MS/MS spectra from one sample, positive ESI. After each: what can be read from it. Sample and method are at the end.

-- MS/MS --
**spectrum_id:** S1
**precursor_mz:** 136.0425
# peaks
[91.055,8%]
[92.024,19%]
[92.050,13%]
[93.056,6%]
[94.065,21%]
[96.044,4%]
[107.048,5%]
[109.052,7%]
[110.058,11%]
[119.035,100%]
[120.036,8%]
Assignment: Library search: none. No confident formula. Elutes at 21 s.

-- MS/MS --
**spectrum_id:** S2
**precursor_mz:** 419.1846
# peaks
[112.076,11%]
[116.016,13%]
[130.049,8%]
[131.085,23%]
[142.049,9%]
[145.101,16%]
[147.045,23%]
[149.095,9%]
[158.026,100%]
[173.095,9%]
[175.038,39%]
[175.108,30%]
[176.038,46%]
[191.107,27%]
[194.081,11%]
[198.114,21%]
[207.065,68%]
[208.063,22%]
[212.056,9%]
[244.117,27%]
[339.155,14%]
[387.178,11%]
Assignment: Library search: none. No confident formula. Fragments with one fitting formula: 145.101 C11H13+, 142.049 C6H8NO3+, 131.085 C10H11+, 130.049 C5H8NO3+. Elutes at 78 s.

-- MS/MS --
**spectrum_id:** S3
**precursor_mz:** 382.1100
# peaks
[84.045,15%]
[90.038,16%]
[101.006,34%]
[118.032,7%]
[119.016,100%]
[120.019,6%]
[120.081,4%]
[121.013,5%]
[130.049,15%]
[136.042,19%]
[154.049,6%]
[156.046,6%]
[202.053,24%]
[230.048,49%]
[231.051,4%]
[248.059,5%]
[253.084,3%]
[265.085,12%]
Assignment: C13H24N3O6S2+; most likely C13H23N3O6S2 as [M+H]+. No structure assigned. Confidence 0.74. Elutes at 33 s.
Peak formulas, by exact mass: m/z 84.045 C4H6NO+ | m/z 90.038 C3H8NS+ | m/z 101.006 C4H5OS+ | m/z 118.032 C4H8NOS+ | m/z 119.016 C4H7O2S+ | m/z 130.049 C5H8NO3+ | m/z 136.042 C4H10NO2S+ | m/z 154.049 C7H8NO3+ | m/z 202.053 C8H12NO3S+ | m/z 230.048 C9H12NO4S+ | m/z 248.059 C9H14NO5S+ | m/z 265.085 C9H17N2O5S+
Candidates for C13H23N3O6S2 [M+H]+, with the chance of each: CSCC(N)C(=O)NC(CCC(=O)NC(CSC)C(=O)O)C(=O)O (in silico) 0.10 | something else 0.90

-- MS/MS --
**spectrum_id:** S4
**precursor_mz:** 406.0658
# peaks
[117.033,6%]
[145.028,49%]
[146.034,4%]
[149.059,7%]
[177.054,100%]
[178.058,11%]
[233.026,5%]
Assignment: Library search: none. Formula candidates: C15H15F3N3O5S+, score 0.09. Elutes at 91 s.

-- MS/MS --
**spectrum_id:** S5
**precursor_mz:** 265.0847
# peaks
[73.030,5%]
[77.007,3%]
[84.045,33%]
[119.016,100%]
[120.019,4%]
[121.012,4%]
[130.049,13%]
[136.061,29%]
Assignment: [M+H]+ of C9H16N2O5S, probably Glutamyl-S-methylcysteine, CSCC(NC(=O)CCC(N)C(=O)O)C(=O)O. Confidence 0.71. Elutes at 22 s.
Peak formulas, by exact mass: m/z 84.045 C4H6NO+ | m/z 119.016 C4H7O2S+ (piece *C(CSC)C(=O)O) | m/z 121.012 C3H5O5+ | m/z 130.049 C5H8NO3+ (piece *C(=O)CCC(N)C(=O)O) | m/z 136.061 C4H10NO4+
Candidates for C9H16N2O5S [M+H]+, with the chance of each: Glutamyl-S-methylcysteine, CSCC(NC(=O)CCC(N)C(=O)O)C(=O)O 0.71 | something else 0.29

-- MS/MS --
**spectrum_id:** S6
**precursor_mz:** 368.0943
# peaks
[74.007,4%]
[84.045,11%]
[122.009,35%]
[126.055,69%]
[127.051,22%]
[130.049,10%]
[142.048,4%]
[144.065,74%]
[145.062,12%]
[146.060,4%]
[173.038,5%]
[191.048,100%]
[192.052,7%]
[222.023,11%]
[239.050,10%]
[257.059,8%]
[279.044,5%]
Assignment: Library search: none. No confident formula. Fragments with one fitting formula: 144.065 C6H10NO3+, 130.049 C5H8NO3+, 84.045 C4H6NO+. Elutes at 51 s.

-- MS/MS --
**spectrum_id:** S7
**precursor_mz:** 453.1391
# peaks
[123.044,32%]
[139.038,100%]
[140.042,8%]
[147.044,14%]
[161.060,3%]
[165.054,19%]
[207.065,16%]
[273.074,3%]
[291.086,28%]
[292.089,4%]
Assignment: [M+H]+ of C21H24O11; a weak lead is Catechin 7-O-glucopyranoside, OCC1OC(Oc2cc(O)c3c(c2)OC(c2ccc(O)c(O)c2)C(O)C3)C(O)C(O)C1O or something close to it. Likely class: Flavonoids. Confidence 0.53. Elutes at 52 s.
Peak formulas, by exact mass: m/z 123.044 C7H7O2+ | m/z 139.038 C7H7O3+ | m/z 147.044 C9H7O2+ | m/z 165.054 C9H9O3+ | m/z 207.065 C11H11O4+ | m/z 291.086 C15H15O6+
Candidates for C21H24O11 [M+H]+, with the chance of each: Catechin 7-O-glucopyranoside, OCC1OC(Oc2cc(O)c3c(c2)OC(c2ccc(O)c(O)c2)C(O)C3)C(O)C(O)C1O 0.32 | Catechin-5-O-glucoside, OCC1OC(Oc2cc(O)cc3c2CC(O)C(c2ccc(O)c(O)c2)O3)C(O)C(O)C1O 0.17 | Catechin 4'-O-glucopyranoside, OCC1OC(Oc2ccc(C3Oc4cc(O)cc(O)c4CC3O)cc2O)C(O)C(O)C1O 0.07 | Catechin 3'-glucoside, OCC1OC(Oc2cc(C3Oc4cc(O)cc(O)c4CC3O)ccc2O)C(O)C(O)C1O 0.05 | something else 0.39

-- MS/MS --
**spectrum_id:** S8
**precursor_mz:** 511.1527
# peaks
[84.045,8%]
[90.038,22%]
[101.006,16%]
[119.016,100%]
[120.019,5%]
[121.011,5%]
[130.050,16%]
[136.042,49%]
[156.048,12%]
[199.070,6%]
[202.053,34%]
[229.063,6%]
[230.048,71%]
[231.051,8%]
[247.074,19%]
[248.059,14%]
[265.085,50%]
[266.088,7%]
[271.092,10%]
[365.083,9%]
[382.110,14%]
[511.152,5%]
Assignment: C18H31N4O9S2+; most likely C18H30N4O9S2 as [M+H]+. No structure assigned. Confidence 0.88. Elutes at 58 s.
Peak formulas, by exact mass: m/z 84.045 C4H6NO+ | m/z 90.038 C3H8NS+ | m/z 101.006 C4H5OS+ | m/z 119.016 C4H7O2S+ | m/z 130.050 C5H8NO3+ | m/z 136.042 C4H10NO2S+ | m/z 156.048 C7H10NOS+ | m/z 199.070 C8H11N2O4+ | m/z 202.053 C8H12NO3S+ | m/z 230.048 C9H12NO4S+ | m/z 248.059 C9H14NO5S+ | m/z 365.083 C13H21N2O6S2+ | m/z 382.110 C13H24N3O6S2+ | m/z 511.152 C18H31N4O9S2+ (precursor)
Candidates for C18H30N4O9S2 [M+H]+, with the chance of each: CSCC(NC(=O)CCC(NC(=O)C(CSC)NC(=O)CCC(N)C(=O)O)C(=O)O)C(=O)O (in silico) 0.20 | something else 0.80

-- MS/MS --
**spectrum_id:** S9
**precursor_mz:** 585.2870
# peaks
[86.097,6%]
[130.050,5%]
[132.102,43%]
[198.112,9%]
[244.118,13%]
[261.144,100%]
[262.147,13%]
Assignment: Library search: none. No confident formula. Fragments with one fitting formula: 130.050 C5H8NO3+, 86.097 C5H12N+. Elutes at 69 s.

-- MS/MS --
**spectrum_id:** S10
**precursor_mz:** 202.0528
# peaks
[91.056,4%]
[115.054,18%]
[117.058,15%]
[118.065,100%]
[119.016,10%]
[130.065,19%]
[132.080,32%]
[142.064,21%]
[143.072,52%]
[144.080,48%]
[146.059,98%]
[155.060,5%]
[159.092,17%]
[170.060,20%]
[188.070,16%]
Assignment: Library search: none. No confident formula. Elutes at 59 s.

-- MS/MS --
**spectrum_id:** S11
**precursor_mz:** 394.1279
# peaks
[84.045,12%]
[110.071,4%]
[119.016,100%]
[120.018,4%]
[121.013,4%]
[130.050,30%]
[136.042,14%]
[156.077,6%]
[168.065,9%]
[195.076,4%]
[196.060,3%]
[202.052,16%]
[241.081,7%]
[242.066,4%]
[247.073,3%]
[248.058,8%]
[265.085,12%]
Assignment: [M+H]+ of C14H23N3O8S, probably CSCC(NC(=O)CCC(NC(=O)CCC(N)C(=O)O)C(=O)O)C(=O)O. Likely class: Carboxylic acids and derivatives. Confidence 0.76. Elutes at 26 s.
Peak formulas, by exact mass: m/z 84.045 C4H6NO+ | m/z 119.016 C4H7O2S+ (piece *C(CSC)C(=O)O) | m/z 121.013 C3H5O5+ | m/z 130.050 C5H8NO3+ (piece *C(=O)CCC(N)C(=O)O) | m/z 136.042 C4H10NO2S+ (piece *NC(CSC)C(=O)O) | m/z 156.077 C6H10N3O2+ | m/z 168.065 C8H10NO3+ | m/z 195.076 C9H11N2O3+ | m/z 202.052 C8H12NO3S+ | m/z 241.081 C10H13N2O5+ | m/z 242.066 C10H12NO6+ | m/z 248.058 C9H14NO5S+ (piece *C(CCC(=O)NC(CSC)C(=O)O)C(=O)O) | m/z 265.085 C9H17N2O5S+ (piece *NC(CCC(=O)NC(CSC)C(=O)O)C(=O)O)
Candidates for C14H23N3O8S [M+H]+, with the chance of each: CSCC(NC(=O)CCC(NC(=O)CCC(N)C(=O)O)C(=O)O)C(=O)O 0.76 | something else 0.24

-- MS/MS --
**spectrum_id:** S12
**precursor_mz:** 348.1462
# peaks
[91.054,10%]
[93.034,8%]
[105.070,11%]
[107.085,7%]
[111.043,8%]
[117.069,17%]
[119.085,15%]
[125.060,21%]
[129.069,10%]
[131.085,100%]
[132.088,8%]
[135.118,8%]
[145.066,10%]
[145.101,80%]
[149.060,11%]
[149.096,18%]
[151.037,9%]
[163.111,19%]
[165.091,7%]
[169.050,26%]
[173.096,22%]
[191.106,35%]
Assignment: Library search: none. No confident formula. Fragments with one fitting formula: 145.101 C11H13+, 131.085 C10H11+, 125.060 C7H9O2+, 119.085 C9H11+, 117.069 C9H9+, 107.085 C8H11+, 105.070 C8H9+, 93.034 C6H5O+, 91.054 C7H7+. Elutes at 44 s.

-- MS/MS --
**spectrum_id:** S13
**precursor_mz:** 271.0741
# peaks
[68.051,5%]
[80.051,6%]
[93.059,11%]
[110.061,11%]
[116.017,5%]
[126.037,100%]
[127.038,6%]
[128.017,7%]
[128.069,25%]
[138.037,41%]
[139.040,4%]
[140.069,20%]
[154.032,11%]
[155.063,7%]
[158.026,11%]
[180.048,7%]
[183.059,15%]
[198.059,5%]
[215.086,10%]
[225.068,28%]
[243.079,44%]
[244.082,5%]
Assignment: C11H15N2O4S+; most likely C11H14N2O4S as [M+H]+. No structure assigned. Confidence 0.77. Elutes at 87 s.
Peak formulas, by exact mass: m/z 116.017 C4H6NOS+ | m/z 126.037 C6H8NS+ | m/z 128.017 C5H6NOS+ | m/z 138.037 C7H8NS+ | m/z 154.032 C7H8NOS+ | m/z 155.063 C7H11N2S+ | m/z 158.026 C6H8NO2S+ | m/z 180.048 C9H10NOS+ | m/z 183.059 C8H11N2OS+ | m/z 198.059 C9H12NO2S+ | m/z 215.086 C9H15N2O2S+ | m/z 225.068 C10H13N2O2S+ | m/z 243.079 C10H15N2O3S+

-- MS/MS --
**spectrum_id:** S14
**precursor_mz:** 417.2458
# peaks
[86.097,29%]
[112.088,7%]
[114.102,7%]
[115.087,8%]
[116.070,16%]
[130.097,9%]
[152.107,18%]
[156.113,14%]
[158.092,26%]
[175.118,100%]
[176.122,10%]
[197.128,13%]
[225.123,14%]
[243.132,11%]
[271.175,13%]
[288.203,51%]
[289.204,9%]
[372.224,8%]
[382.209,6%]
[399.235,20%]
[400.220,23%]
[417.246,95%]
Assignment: C17H33N6O6+; most likely C17H32N6O6 as [M+H]+. No structure assigned. Confidence 0.87. Elutes at 36 s.
Peak formulas, by exact mass: m/z 86.097 C5H12N+ | m/z 114.102 C5H12N3+ | m/z 115.087 C5H11N2O+ | m/z 116.070 C5H10NO2+ | m/z 130.097 C5H12N3O+ | m/z 152.107 C9H14NO+ | m/z 156.113 C7H14N3O+ | m/z 158.092 C6H12N3O2+ | m/z 175.118 C6H15N4O2+ | m/z 197.128 C10H17N2O2+ | m/z 225.123 C11H17N2O3+ | m/z 271.175 C12H23N4O3+ | m/z 288.203 C12H26N5O3+ | m/z 372.224 C16H30N5O5+ | m/z 382.209 C17H28N5O5+ | m/z 399.235 C17H31N6O5+ | m/z 400.220 C17H30N5O6+ | m/z 417.246 C17H33N6O6+ (precursor)

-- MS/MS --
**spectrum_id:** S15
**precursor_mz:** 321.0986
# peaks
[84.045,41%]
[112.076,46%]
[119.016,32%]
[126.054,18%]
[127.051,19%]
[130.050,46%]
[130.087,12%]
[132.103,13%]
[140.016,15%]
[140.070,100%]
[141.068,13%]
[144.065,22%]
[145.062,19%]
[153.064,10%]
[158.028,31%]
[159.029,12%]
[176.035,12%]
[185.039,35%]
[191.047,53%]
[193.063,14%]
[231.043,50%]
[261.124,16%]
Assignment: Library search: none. No confident formula. Fragments with one fitting formula: 130.050 C5H8NO3+, 84.045 C4H6NO+. Elutes at 25 s.

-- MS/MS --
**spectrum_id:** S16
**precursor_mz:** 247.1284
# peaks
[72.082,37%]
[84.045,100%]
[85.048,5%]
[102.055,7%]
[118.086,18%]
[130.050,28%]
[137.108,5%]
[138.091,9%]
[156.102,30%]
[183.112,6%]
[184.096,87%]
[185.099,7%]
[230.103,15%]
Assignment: [M+H]+ of C10H18N2O5; best candidate, uncertain: gamma-glutamylvaline, CC(C)C(NC(=O)CCC(N)C(=O)O)C(=O)O. Likely class: Carboxylic acids and derivatives. Confidence 0.56. Elutes at 29 s.
Peak formulas, by exact mass: m/z 84.045 C4H6NO+ | m/z 102.055 C4H8NO2+ | m/z 118.086 C5H12NO2+ | m/z 130.050 C5H8NO3+ | m/z 137.108 C8H13N2+ | m/z 138.091 C8H12NO+ | m/z 156.102 C8H14NO2+ | m/z 183.112 C9H15N2O2+ | m/z 184.096 C9H14NO3+ | m/z 230.103 C10H16NO5+
Candidates for C10H18N2O5 [M+H]+, with the chance of each: gamma-glutamylvaline, CC(C)C(NC(=O)CCC(N)C(=O)O)C(=O)O 0.56 | 2-amino-5-[[(1S)-1-carboxybutyl]amino]-5-oxopentanoic acid, CCCC(NC(=O)CCC(N)C(=O)O)C(=O)O 0.04 | H-glu-val-oh, CC(C)C(NC(=O)C(N)CCC(=O)O)C(=O)O 0.03 | something else 0.37

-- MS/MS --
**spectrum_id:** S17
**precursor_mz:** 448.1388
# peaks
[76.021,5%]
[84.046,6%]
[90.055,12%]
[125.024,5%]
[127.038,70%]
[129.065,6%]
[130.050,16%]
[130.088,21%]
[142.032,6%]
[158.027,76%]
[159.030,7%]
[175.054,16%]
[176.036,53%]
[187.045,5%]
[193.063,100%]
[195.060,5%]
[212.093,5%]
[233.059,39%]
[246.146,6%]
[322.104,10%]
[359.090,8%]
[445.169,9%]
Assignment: C17H26N3O9S+; most likely C17H25N3O9S as [M+H]+. No structure assigned. Confidence 0.88. Elutes at 41 s.
Peak formulas, by exact mass: m/z 76.021 C2H6NS+ | m/z 90.055 C3H8NO2+ | m/z 125.024 C6H5O3+ | m/z 127.038 C6H7O3+ | m/z 129.065 C5H9N2O2+ | m/z 130.050 C5H8NO3+ | m/z 142.032 C6H8NOS+ | m/z 158.027 C6H8NO2S+ | m/z 187.045 C4H11O8+ | m/z 195.060 C5H11N2O6+ | m/z 212.093 C10H14NO4+ | m/z 322.104 C14H16N3O6+ | m/z 359.090 C14H19N2O7S+

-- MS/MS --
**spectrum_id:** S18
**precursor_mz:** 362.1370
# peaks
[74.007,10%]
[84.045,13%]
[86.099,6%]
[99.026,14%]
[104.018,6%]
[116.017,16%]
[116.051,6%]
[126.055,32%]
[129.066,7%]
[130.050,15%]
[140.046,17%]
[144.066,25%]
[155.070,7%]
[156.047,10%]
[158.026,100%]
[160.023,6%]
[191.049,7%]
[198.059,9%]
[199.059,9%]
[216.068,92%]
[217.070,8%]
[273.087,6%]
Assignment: Best ion formula, uncertain: C14H24N3O6S+. Confidence 0.54. Elutes at 61 s.
Peak formulas, by exact mass: m/z 84.045 C4H6NO+ | m/z 99.026 C5H7S+ | m/z 116.017 C4H6NOS+ | m/z 126.055 C6H8NO2+ | m/z 129.066 C5H9N2O2+ | m/z 130.050 C5H8NO3+ | m/z 140.046 C5H6N3O2+ | m/z 144.066 C6H10NO3+ | m/z 155.070 C8H11O3+ | m/z 156.047 C7H10NOS+ | m/z 158.026 C6H8NO2S+ | m/z 198.059 C9H12NO2S+ | m/z 199.059 C9H11O5+ | m/z 216.068 C9H14NO3S+

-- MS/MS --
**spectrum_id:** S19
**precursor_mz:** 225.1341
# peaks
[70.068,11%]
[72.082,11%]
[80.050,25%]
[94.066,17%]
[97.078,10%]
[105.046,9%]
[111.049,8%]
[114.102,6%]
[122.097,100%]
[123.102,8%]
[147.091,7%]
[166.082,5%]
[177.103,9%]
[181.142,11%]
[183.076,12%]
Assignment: Best ion formula, uncertain: C10H17N4O2+. This spectrum alone may not be enough to confirm it. Confidence 0.69. Elutes at 45 s.
Peak formulas, by exact mass: m/z 80.050 C5H6N+ | m/z 114.102 C5H12N3+ | m/z 122.097 C8H12N+ | m/z 147.091 C9H11N2+

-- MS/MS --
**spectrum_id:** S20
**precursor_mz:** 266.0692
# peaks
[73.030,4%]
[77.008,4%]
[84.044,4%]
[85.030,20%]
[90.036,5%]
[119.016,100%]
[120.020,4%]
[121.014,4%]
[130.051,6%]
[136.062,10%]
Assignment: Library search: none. Formula candidates: C9H16NO6S+, score 0.12. Elutes at 37 s.

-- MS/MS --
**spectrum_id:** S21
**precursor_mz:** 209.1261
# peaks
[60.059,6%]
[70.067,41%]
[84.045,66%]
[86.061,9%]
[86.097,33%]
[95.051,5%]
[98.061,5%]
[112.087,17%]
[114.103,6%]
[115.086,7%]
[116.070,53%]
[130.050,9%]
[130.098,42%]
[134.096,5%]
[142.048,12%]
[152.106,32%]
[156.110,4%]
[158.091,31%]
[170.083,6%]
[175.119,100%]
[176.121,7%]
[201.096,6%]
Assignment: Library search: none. No confident formula. Fragments with one fitting formula: 116.070 C5H10NO2+, 115.086 C5H11N2O+, 86.097 C5H12N+, 86.061 C4H8NO+, 84.045 C4H6NO+. Elutes at 35 s.

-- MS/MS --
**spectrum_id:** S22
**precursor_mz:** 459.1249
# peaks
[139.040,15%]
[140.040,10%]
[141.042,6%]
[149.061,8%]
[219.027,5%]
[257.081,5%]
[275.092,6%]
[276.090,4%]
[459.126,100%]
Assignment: Ion formula C21H24NaO10+; adduct and structure open. This ion alone may not settle the call. Elutes at 95 s.

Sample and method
Source given for the study: food metagenome
MS platform: maXis
Preparation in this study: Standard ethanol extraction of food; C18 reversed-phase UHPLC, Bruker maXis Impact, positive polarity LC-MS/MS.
Sample: method: C18 RP-UHPLC, maXis Impact, positive LC-MS/MS; extract: ethanol
Project: GFOP - Food - Plate13 complex
